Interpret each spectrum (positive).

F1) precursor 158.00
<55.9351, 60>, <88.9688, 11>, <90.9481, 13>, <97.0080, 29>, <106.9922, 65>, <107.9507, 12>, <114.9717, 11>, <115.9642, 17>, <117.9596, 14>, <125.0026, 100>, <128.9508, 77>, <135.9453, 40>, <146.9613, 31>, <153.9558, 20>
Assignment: Reads as inorganic or metal-containing ion. Retention 184 s.

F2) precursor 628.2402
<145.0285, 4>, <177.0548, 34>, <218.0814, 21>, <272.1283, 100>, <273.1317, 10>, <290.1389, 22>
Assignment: No confident formula. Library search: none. Retention 179 s.

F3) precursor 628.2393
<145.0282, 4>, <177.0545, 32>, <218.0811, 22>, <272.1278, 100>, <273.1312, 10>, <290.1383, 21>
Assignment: No confident formula. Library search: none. Retention 183 s.

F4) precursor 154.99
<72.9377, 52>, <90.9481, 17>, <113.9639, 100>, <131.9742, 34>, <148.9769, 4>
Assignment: Reads as inorganic or metal-containing ion. Retention 184 s.

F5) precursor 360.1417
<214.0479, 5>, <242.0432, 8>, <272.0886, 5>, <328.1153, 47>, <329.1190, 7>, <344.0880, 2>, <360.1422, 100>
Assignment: No confident formula. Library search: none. Retention 182 s.

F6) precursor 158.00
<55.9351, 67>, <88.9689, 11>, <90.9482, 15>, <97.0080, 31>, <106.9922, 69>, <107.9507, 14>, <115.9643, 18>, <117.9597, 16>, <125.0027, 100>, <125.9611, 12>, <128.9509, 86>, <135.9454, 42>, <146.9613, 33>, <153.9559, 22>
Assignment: Reads as inorganic or metal-containing ion. Retention 180 s.

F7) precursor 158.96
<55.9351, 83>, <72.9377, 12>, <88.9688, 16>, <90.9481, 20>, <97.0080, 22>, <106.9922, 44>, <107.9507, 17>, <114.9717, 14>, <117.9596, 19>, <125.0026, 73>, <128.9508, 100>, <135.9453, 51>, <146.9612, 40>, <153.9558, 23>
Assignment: Reads as inorganic or metal-containing ion. Retention 182 s.

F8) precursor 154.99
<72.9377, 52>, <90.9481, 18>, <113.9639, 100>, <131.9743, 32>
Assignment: Reads as inorganic or metal-containing ion. Retention 180 s.

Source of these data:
Organism or sample type: Euphorbiaceae
Acquired on: Q-Exactive Plus
Study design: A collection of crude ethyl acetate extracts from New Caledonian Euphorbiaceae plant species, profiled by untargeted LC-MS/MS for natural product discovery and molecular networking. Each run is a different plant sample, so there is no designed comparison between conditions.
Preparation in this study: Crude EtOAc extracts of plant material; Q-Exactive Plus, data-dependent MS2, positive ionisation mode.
This injection: material: plant crude extract; method: Q-Exactive Plus, ddMS2, positive mode; setting: New Caledonia; extract: ethyl acetate
Study: New Caledonian Euphorbiaceae part1
